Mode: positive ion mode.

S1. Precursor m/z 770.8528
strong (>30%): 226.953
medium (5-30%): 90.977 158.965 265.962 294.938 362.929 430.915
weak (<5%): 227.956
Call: Likely salt cluster ion: C11H7O18F6Na10+. A better scan would help confirm this. RT = 654 s

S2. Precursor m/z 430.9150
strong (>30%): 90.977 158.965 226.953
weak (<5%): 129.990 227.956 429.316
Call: Likely salt cluster ion: C6H6O12Na7+. RT = 670 s

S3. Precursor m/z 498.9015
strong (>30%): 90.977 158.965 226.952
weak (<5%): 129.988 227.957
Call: Likely salt cluster ion: C7H3O10F6Na6+. RT = 670 s

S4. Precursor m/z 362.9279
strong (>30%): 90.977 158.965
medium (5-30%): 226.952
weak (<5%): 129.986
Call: Reads as inorganic or metal-containing ion. RT = 675 s

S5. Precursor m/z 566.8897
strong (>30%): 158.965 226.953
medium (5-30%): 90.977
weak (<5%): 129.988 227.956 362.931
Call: Reads as inorganic or metal-containing ion. RT = 677 s

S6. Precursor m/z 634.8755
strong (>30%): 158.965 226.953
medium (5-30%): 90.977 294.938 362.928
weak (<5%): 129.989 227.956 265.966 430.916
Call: Reads as inorganic or metal-containing ion. RT = 681 s

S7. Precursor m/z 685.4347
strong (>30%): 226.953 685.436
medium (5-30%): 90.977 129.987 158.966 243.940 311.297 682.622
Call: The ion is C42H63NaO4P+. This ion alone may not settle the call. RT = 681 s

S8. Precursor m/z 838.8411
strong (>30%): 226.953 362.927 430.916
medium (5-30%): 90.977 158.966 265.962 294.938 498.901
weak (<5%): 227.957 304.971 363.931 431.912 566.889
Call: Likely salt cluster ion: C12H8O20F6Na11+. RT = 697 s

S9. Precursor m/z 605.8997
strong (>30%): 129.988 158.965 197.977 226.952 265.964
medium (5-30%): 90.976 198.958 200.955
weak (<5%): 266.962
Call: Reads as inorganic or metal-containing ion. RT = 699 s

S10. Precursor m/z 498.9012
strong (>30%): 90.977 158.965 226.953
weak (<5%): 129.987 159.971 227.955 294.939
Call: Likely salt cluster ion: C7H3O10F6Na6+. RT = 703 s

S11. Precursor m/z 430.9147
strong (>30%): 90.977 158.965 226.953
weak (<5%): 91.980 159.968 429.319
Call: Likely salt cluster ion: C6H6O12Na7+. RT = 704 s

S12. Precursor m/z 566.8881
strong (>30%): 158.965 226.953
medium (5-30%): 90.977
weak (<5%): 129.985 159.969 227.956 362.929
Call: Reads as inorganic or metal-containing ion. RT = 708 s

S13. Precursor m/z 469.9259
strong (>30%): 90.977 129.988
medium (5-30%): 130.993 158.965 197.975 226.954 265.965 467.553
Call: Reads as inorganic or metal-containing ion. RT = 710 s

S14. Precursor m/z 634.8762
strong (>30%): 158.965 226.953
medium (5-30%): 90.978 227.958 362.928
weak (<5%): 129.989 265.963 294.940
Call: Reads as inorganic or metal-containing ion. RT = 711 s

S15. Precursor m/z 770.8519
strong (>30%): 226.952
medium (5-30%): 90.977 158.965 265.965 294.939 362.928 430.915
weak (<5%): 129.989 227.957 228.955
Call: Likely salt cluster ion: C11H7O18F6Na10+. A better scan would help confirm this. RT = 716 s

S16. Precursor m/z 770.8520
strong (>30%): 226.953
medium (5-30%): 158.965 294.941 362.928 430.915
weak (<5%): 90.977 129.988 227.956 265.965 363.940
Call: Likely salt cluster ion: C11H7O18F6Na10+. A better scan would help confirm this. RT = 718 s

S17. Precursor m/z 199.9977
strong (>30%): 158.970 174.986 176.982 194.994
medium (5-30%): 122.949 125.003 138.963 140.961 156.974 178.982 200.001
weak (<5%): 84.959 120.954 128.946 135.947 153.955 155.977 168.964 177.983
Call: Reads as inorganic or metal-containing ion. RT = 742 s

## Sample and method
Organism listed for the study: Mus musculus
Instrument: impact
Preparation in this study: Tissue extracts analysed by C18 reversed-phase UHPLC on a Bruker maXis Impact, positive polarity LC-MS/MS.
Method: C18 RP-UHPLC positive maXis Impact
